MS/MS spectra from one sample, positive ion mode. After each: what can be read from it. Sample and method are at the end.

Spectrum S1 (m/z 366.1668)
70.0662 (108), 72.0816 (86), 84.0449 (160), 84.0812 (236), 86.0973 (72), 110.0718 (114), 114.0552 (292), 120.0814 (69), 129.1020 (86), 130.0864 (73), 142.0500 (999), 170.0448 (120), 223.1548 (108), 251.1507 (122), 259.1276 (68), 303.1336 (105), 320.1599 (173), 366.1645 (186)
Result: Low-mass fragments fit 142.0500 C6H8NO3+, 130.0864 C6H12NO2+, 120.0814 C8H10N+, 114.0552 C5H8NO2+, 110.0718 C5H8N3+, 84.0812 C5H10N+, 84.0449 C4H6NO+, 72.0816 C4H10N+. Often a marker: 84.0812 (lysine or pipecolate immonium), 84.0449 (glutamate or glutamine fragment); isomers are possible. Tentative formulas, best first: C17H24N3O6+ 0.18. RT 1.0 min.

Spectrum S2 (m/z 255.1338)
55.0550 (169, C4H7+), 70.0659 (102, C4H8N+), 83.0497 (116, C5H7O+), 84.0813 (305, C5H10N+), 101.0600 (335, C5H9O2+), 102.0635 (76), 105.0704 (60, C8H9+), 112.0396 (89, C5H6NO2+), 126.0556 (46, C6H8NO2+), 130.0867 (50, C6H12NO2+), 134.0964 (81, C9H12N+), 140.0341 (892, C6H6NO3+), 141.0377 (132), 154.0498 (999, C7H8NO3+), 155.0529 (196), 192.1016 (60, C11H14NO2+ (CH5NO2 lost)), 236.1264 (97), 255.1349 (153, C12H19N2O4+ precursor)
Result: Tentative composition C12H19N2O4+. RT 1.0 min.

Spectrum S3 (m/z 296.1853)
55.0550 (117, C4H7+), 65.8980 (63), 72.0814 (92, C4H10N+), 84.0812 (166, C5H10N+), 86.0970 (98, C5H12N+), 101.0600 (194, C5H9O2+), 120.0812 (73, C8H10N+), 126.0544 (72, C6H8NO2+), 136.0757 (139, C8H10NO+), 162.0909 (59, C10H12NO+), 196.1332 (304, C11H18NO2+), 206.1168 (122), 218.0812 (119), 236.0925 (107), 250.1090 (69), 251.1384 (70), 260.0926 (111), 296.1857 (999, C16H26NO4+ precursor)
Result: Tentative composition C16H26NO4+. RT 1.5 min.

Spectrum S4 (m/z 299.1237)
70.0657 (535, C4H8N+), 72.0814 (200, C4H10N+), 83.0137 (126, C4H3O2+), 84.0811 (592, C5H10N+), 86.0974 (155, C5H12N+), 110.0601 (137, C6H8NO+), 112.0760 (146, C6H10NO+), 112.8411 (144), 116.0706 (142, C5H10NO2+), 126.0550 (192, C6H8NO2+), 130.0868 (251, C6H12NO2+), 140.0708 (274, C7H10NO2+), 164.0703 (339, C9H10NO2+), 166.0863 (411, C9H12NO2+), 182.0813 (999, C9H12NO3+), 200.0733 (181), 220.7481 (140), 299.1200 (195)
Result: Tentative composition C13H19N2O6+. RT 1.9 min.

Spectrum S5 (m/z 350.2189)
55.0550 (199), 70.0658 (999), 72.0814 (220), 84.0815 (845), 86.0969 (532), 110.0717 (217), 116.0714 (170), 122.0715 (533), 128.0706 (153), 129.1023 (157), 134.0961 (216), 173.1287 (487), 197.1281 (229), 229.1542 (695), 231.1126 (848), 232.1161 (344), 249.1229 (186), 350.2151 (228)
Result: Low-mass fragments fit 173.1287 C8H17N2O2+, 134.0961 C9H12N+, 129.1023 C6H13N2O+, 128.0706 C6H10NO2+, 122.0715 C6H8N3+, 116.0714 C5H10NO2+, 110.0717 C5H8N3+, 86.0969 C5H12N+, 84.0815 C5H10N+, 72.0814 C4H10N+, 70.0658 C4H8N+. Often a marker: 110.0717 (histidine immonium), 86.0969 (leucine or isoleucine immonium), 84.0815 (lysine or pipecolate immonium); isomers are possible. RT 2.1 min.

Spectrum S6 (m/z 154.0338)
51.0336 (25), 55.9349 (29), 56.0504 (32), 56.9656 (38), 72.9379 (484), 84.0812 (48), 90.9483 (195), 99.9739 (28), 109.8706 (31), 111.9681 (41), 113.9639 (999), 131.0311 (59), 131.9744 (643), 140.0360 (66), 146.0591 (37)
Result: Reads as inorganic or metal-containing ion. RT 2.3 min.

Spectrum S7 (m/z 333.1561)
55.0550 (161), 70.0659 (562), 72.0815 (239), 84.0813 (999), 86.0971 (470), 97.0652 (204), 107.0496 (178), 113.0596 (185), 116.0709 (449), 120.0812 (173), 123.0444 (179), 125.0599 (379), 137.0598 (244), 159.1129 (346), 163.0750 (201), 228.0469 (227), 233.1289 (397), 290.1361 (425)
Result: Low-mass fragments fit 159.1129 C7H15N2O2+, 125.0599 C7H9O2+, 123.0444 C7H7O2+, 120.0812 C8H10N+, 116.0709 C5H10NO2+, 113.0596 C6H9O2+, 107.0496 C7H7O+, 97.0652 C6H9O+, 86.0971 C5H12N+, 84.0813 C5H10N+, 72.0815 C4H10N+, 70.0659 C4H8N+. Often a marker: 120.0812 (phenylalanine immonium), 86.0971 (leucine or isoleucine immonium), 84.0813 (lysine or pipecolate immonium); isomers are possible. RT 2.8 min.

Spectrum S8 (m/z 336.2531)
67.0549 (77, C5H7+), 70.0658 (120, C4H8N+), 72.0814 (151, C4H10N+), 81.0704 (138, C6H9+), 84.0815 (244, C5H10N+), 86.0970 (137, C5H12N+), 101.0602 (80, C5H9O2+), 105.0704 (83, C8H9+), 109.1014 (132, C8H13+), 119.0857 (124, C9H11+), 130.0863 (92, C6H12NO2+), 153.0914 (135, C9H13O2+), 177.1391 (95), 218.1540 (147, C14H20NO+), 236.1654 (105, C14H22NO2+), 271.1687 (145), 272.1719 (103), 336.2531 (999, C20H34NO3+ precursor)
Result: Likely formula C20H33NO3 ([M+H]+, ion C20H34NO3+). RT 3.3 min.

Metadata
Sample origin: Rattus norvegicus
Instrument: Q Exactive
Preparation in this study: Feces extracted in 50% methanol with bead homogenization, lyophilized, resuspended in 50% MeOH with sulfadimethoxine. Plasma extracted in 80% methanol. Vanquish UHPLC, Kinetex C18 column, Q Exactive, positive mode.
Sample: strain: Sprague Dawley; method: C18 reverse phase, positive mode, Q Exactive; latitude and longitude as deposited: 42.06 N, 87.67 W; extract: methanol-water methanol-water (1:1); time: time point 1; material: feces; treatment: control diet
Title: ONR Primary - Stool and Plasma
Keywords: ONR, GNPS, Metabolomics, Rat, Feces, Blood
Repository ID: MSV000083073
